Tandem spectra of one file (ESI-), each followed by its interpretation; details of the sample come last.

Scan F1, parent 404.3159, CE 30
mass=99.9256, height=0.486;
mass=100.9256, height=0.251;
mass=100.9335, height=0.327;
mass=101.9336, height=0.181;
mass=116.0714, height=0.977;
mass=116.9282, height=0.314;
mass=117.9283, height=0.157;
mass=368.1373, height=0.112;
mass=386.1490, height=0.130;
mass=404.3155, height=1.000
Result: Tentative composition C25H42NO3-. The spectrum may be mixed. RT 403 s.

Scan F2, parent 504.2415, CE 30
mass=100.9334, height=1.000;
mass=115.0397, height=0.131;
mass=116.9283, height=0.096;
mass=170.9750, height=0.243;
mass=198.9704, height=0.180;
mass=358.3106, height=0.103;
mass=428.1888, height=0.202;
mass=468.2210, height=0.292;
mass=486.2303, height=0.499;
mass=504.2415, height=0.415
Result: Mass differences fit H2O to 486.2303, 2 H2O to 468.2210. No confident formula. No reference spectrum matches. RT 404 s.

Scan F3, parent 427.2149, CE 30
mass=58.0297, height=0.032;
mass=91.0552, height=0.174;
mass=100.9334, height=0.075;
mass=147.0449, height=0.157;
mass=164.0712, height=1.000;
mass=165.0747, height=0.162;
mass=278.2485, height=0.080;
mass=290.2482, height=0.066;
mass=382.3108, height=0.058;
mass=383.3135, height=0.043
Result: Ranked ion formulas (unconfirmed): C24H32N2O3P-, score 0.21. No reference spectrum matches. The spectrum may be mixed. RT 401 s.

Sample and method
Species: Mus musculus
Acquired on: Thermo Orbitrap Exploris 120
Material: ileal contents
Strain: C57BL/6J
Treatment: saline control (gavage)
Time: 8 weeks
Extract: 80% methanol-water
Dose: 0 mg/kg
Study: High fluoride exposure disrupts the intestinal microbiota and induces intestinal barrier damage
